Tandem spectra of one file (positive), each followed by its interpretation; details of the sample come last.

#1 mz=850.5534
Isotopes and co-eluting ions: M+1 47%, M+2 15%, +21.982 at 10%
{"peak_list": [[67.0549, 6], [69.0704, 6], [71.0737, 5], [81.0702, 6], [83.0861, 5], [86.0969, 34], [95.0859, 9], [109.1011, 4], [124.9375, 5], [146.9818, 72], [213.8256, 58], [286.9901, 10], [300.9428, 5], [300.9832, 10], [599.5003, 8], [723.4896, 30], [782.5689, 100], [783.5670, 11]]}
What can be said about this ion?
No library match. Formula: undetermined. Small ions: 95.0859 C7H11+, 86.0969 C5H12N+, 81.0702 C6H9+, 69.0704 C5H9+, 67.0549 C5H7+. Possible markers: 86.0969 (leucine or isoleucine immonium). RT = 8.8 min Collision energy 40.

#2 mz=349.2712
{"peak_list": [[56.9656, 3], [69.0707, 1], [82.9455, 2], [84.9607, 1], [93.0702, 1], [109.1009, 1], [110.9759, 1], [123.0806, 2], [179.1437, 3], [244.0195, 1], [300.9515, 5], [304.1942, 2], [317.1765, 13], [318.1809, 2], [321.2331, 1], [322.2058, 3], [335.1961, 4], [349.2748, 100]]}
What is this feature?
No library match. Formula: undetermined. Small ions: 109.1009 C8H13+, 93.0702 C7H9+, 69.0707 C5H9+. The spectrum may be mixed. RT = 8.9 min Collision energy 40.

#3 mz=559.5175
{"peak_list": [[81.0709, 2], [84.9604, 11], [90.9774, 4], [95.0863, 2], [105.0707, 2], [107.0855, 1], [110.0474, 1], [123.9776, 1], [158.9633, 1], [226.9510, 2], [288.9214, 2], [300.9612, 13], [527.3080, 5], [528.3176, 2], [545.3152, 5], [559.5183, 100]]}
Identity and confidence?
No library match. Formula: undetermined. Small ions: 107.0855 C8H11+, 105.0707 C8H9+, 95.0863 C7H11+. The spectrum may be mixed. RT = 8.9 min Collision energy 40.

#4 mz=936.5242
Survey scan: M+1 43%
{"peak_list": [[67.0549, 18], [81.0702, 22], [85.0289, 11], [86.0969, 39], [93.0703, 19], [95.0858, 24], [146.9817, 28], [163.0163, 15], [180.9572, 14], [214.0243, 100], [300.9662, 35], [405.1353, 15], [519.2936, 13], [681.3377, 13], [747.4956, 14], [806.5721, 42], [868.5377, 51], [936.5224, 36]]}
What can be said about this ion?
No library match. Formula: undetermined. Small ions: 95.0858 C7H11+, 93.0703 C7H9+, 86.0969 C5H12N+, 85.0289 C4H5O2+, 81.0702 C6H9+, 67.0549 C5H7+. Possible markers: 86.0969 (leucine or isoleucine immonium). RT = 8.9 min Collision energy 40.

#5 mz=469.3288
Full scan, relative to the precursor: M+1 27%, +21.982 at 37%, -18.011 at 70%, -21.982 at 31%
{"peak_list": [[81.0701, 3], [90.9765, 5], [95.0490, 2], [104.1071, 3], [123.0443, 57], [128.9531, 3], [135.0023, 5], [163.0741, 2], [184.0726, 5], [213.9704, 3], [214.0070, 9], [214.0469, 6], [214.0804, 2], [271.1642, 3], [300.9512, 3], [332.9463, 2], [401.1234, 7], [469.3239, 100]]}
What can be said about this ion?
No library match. Formula: undetermined. Small ions: 123.0443 C7H7O2+, 104.1071 C5H14NO+. RT = 8.9 min Collision energy 40.

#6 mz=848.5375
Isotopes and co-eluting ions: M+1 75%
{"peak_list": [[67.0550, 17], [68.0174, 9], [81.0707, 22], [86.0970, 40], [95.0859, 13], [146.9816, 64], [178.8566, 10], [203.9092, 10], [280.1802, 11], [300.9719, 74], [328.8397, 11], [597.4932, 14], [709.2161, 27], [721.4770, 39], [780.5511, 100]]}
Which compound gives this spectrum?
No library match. Formula: undetermined. Small ions: 95.0859 C7H11+, 86.0970 C5H12N+, 81.0707 C6H9+, 67.0550 C5H7+. Possible markers: 86.0970 (leucine or isoleucine immonium). RT = 8.9 min Collision energy 40.

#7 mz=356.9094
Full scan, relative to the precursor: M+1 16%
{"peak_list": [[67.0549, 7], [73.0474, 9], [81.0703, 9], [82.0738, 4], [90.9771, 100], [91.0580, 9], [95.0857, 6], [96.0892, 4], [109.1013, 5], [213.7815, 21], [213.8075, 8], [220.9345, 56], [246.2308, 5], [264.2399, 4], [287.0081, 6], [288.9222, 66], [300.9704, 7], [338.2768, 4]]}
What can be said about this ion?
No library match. Formula: undetermined. Small ions: 95.0857 C7H11+, 81.0703 C6H9+, 67.0549 C5H7+. RT = 8.9 min Collision energy 40.

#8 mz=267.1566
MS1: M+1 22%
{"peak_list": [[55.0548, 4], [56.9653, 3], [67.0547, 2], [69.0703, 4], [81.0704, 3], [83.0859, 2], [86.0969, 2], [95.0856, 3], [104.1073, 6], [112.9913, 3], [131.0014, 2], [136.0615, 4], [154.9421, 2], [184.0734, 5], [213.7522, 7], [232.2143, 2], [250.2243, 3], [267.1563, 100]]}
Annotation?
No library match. Formula: undetermined. Small ions: 104.1073 C5H14NO+, 95.0856 C7H11+, 86.0969 C5H12N+, 83.0859 C6H11+, 81.0704 C6H9+, 69.0703 C5H9+, 67.0547 C5H7+, 55.0548 C4H7+. Possible markers: 104.1073 (choline). RT = 8.9 min Collision energy 40.

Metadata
Sample origin: Triticum aestivum
MS platform: Thermo Q Exactive HF-X Orbitrap
Method: positive polarity, C18
Extract: 80% methanol
Strain: Zhoumai 22
Material: grain
Sample metadata: chromatography: Reversed phase; Thermo Hypersil GOLD C18 (100 x 2.1mm, 1.9um); cultivar: ZM22
Data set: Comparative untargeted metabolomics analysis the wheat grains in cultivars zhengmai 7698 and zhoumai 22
